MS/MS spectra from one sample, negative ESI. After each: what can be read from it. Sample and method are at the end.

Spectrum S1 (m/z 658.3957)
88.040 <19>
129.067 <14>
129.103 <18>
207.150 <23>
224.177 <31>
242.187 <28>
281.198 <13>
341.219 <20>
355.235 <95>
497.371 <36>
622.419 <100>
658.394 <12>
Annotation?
Likely formula C32H57N5O7 ([M+Cl]-, ion C32H57ClN5O7-). Class: Peptidomimetics. A better scan would help confirm this. Estimated probability 0.80.
Chance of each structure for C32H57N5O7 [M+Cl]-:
  6% emericellamide F, CCCCCCCCC(C)C1CC(=O)NCC(=O)NC(C(C)C)C(=O)NC(CC(C)C)C(=O)NC(C)C(=O)NC(C)C(=O)O1
  5% emericellamide E, CCCCCCCCCC1OC(=O)C(C)NC(=O)C(C)NC(=O)C(CC(C)C)NC(=O)C(C(C)C)NC(=O)CNC(=O)C1C
  89% none of these
Annotated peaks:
  658.394: C32H57ClN5O7- precursor
  622.419: C32H56N5O7-
  497.371: C26H49N4O5-
  355.235: C17H31N4O4-
  341.219: C16H29N4O4-
  242.187: C12H24N3O2-
  224.177: C12H22N3O-
  207.150: C12H19N2O-
  129.103: C6H13N2O-
  129.067: C5H9N2O2-
  88.040: C3H6NO2-

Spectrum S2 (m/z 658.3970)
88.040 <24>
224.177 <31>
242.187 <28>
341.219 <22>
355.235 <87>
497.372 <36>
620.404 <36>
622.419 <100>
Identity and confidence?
Best ion formula, uncertain: C32H57ClN5O7-. A better scan would help confirm this. Estimated probability 0.70.
Chance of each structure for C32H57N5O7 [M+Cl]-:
  6% emericellamide F, CCCCCCCCC(C)C1CC(=O)NCC(=O)NC(C(C)C)C(=O)NC(CC(C)C)C(=O)NC(C)C(=O)NC(C)C(=O)O1
  5% emericellamide E, CCCCCCCCCC1OC(=O)C(C)NC(=O)C(C)NC(=O)C(CC(C)C)NC(=O)C(C(C)C)NC(=O)CNC(=O)C1C
  89% none of these
Annotated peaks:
  622.419: C32H56N5O7-
  355.235: C17H31N4O4-
  341.219: C16H29N4O4-
  242.187: C12H24N3O2-
  224.177: C12H22N3O-
  88.040: C3H6NO2-

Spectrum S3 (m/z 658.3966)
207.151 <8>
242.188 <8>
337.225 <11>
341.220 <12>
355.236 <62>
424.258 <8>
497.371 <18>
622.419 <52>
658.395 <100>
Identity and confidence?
Best ion formula, uncertain: C32H57ClN5O7-. Estimated probability 0.58.
Annotated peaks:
  658.395: C32H57ClN5O7- precursor
  622.419: C32H56N5O7-
  497.371: C26H49N4O5-
  355.236: C17H31N4O4-
  341.220: C16H29N4O4-
  337.225: C17H29N4O3-
  242.188: C12H24N3O2-
  207.151: C12H19N2O-

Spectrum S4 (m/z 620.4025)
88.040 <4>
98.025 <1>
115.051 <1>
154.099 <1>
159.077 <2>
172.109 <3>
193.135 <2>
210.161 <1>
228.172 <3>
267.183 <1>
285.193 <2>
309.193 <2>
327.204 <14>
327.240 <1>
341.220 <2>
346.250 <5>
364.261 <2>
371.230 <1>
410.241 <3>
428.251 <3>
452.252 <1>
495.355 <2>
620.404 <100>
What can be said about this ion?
Best ion formula, uncertain: C32H54N5O7-. Estimated probability 0.58.
Annotated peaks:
  620.404: C32H54N5O7- precursor
  495.355: C26H47N4O5-
  452.252: C21H34N5O6-
  428.251: C19H34N5O6-
  410.241: C19H32N5O5-
  371.230: C17H31N4O5-
  364.261: C20H34N3O3-
  346.250: C20H32N3O2-
  341.220: C16H29N4O4-
  327.240: C16H31N4O3-
  327.204: C15H27N4O4-
  309.193: C15H25N4O3-
  285.193: C13H25N4O3-
  267.183: C13H23N4O2-
  228.172: C11H22N3O2-
  210.161: C11H20N3O-
  193.135: C11H17N2O-
  172.109: C7H14N3O2-
  159.077: C6H11N2O3-
  154.099: C7H12N3O-
  115.051: C4H7N2O2-
  98.025: C4H4NO2-
  88.040: C3H6NO2-

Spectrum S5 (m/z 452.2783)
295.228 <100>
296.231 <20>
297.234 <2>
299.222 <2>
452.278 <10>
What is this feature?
Likely the lipid LPE 16:0 (C21H44NO7P, [M-H]-). A better scan would help confirm this. Estimated probability 0.70.
Annotated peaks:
  452.278: C21H43NO7P- precursor
  295.228: C18H31O3-

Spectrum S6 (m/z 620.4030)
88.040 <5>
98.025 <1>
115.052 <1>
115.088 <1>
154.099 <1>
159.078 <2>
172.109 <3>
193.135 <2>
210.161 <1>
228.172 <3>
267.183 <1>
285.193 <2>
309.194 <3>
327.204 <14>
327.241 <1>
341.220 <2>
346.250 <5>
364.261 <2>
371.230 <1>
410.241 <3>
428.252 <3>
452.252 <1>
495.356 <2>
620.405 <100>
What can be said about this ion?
Best ion formula, uncertain: C32H54N5O7-. Estimated probability 0.58.
Annotated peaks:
  620.405: C32H54N5O7- precursor
  495.356: C26H47N4O5-
  452.252: C21H34N5O6-
  428.252: C19H34N5O6-
  410.241: C19H32N5O5-
  371.230: C17H31N4O5-
  364.261: C20H34N3O3-
  346.250: C20H32N3O2-
  341.220: C16H29N4O4-
  327.241: C16H31N4O3-
  327.204: C15H27N4O4-
  309.194: C15H25N4O3-
  285.193: C13H25N4O3-
  267.183: C13H23N4O2-
  228.172: C11H22N3O2-
  210.161: C11H20N3O-
  193.135: C11H17N2O-
  172.109: C7H14N3O2-
  159.078: C6H11N2O3-
  154.099: C7H12N3O-
  115.088: C5H11N2O-
  115.052: C4H7N2O2-
  98.025: C4H4NO2-
  88.040: C3H6NO2-

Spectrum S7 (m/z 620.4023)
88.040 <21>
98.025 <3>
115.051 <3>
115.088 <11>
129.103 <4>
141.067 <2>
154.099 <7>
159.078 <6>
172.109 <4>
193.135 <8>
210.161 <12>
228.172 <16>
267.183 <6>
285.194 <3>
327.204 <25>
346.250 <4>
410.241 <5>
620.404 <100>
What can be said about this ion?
Likely formula C32H55N5O7 ([M-H]-, ion C32H54N5O7-). Estimated probability 0.86.
Annotated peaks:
  620.404: C32H54N5O7- precursor
  410.241: C19H32N5O5-
  346.250: C20H32N3O2-
  327.204: C15H27N4O4-
  285.194: C13H25N4O3-
  267.183: C13H23N4O2-
  228.172: C11H22N3O2-
  210.161: C11H20N3O-
  193.135: C11H17N2O-
  172.109: C7H14N3O2-
  159.078: C6H11N2O3-
  154.099: C7H12N3O-
  141.067: C6H9N2O2-
  129.103: C6H13N2O-
  115.088: C5H11N2O-
  115.051: C4H7N2O2-
  98.025: C4H4NO2-
  88.040: C3H6NO2-

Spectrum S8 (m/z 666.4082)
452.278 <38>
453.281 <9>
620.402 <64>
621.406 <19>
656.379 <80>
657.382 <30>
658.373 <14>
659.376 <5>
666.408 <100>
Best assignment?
Composition C33H56N5O9-; not identified further. A better scan would help confirm this.

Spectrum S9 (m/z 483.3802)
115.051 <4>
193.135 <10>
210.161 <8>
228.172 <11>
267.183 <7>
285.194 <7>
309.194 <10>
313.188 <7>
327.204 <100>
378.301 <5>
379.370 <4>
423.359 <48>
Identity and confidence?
Best ion formula, uncertain: C27H51N2O5-.

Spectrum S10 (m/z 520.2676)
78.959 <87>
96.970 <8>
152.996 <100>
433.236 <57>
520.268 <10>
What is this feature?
Likely formula C24H44NO9P ([M-H]-, ion C24H43NO9P-). Class: Glycerophospholipids. Estimated probability 0.96.
Annotated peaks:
  520.268: C24H43NO9P- precursor
  433.236: C21H38O7P-
  152.996: C3H6O5P-
  96.970: H2O4P-
  78.959: O3P-

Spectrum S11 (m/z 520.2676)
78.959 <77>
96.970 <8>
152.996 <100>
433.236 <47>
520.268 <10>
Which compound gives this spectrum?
A weak lead: LPS 18:2, C24H44NO9P, [M-H]-. Estimated probability 0.50.
Annotated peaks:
  520.268: C24H43NO9P- precursor
  433.236: C21H38O7P-
  152.996: C3H6O5P-
  96.970: H2O4P-
  78.959: O3P-

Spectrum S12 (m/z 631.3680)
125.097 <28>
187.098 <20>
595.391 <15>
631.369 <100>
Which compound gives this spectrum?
Likely formula C30H53N5O7 ([M+Cl]-, ion C30H53ClN5O7-). The selected precursor is its M+1 isotope peak. Estimated probability 0.72.

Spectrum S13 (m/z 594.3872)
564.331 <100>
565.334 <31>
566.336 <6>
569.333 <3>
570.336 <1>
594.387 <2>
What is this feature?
Composition C30H52N5O7-; not identified further. A better scan would help confirm this. Much of the strong signal is not assigned to this ion.

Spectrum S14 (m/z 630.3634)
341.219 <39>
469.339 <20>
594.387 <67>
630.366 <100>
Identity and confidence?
Likely formula C30H53N5O7 ([M+Cl]-, ion C30H53ClN5O7-). Class: Peptidomimetics. Estimated probability 0.78.
Chance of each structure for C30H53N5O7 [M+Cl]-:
  10% emericellamide C, CCCCCCCC1OC(=O)C(C)NC(=O)C(C)NC(=O)C(CC(C)C)NC(=O)C(C(C)C)NC(=O)CNC(=O)C1C
  9% CCCCCCCC1OC(=O)C(CC(C)C)NC(=O)C(C(C)C)NC(=O)C(C)NC(=O)C(C)NC(=O)CNC(=O)C1C
  7% emericellamide D, CCCCCCC(C)C1CC(=O)NCC(=O)NC(C(C)C)C(=O)NC(CC(C)C)C(=O)NC(C)C(=O)NC(C)C(=O)O1
  4% CCCCC(C)C1CC(=O)NCC(=O)NC(C(C)C)C(=O)NC(CC(C)C)C(=O)NC(C)C(=O)NC(C(C)C)C(=O)O1
  70% none of these
Annotated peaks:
  630.366: C30H53ClN5O7- precursor
  594.387: C30H52N5O7-
  469.339: C24H45N4O5-
  341.219: C16H29N4O4-

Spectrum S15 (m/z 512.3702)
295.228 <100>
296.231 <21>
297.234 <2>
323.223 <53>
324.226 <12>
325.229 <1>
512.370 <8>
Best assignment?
Likely formula C27H51N3O6 ([M-H]-, ion C27H50N3O6-). A better scan would help confirm this. Estimated probability 0.90.
Annotated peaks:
  512.370: C27H50N3O6- precursor
  323.223: C19H31O4-
  295.228: C18H31O3-
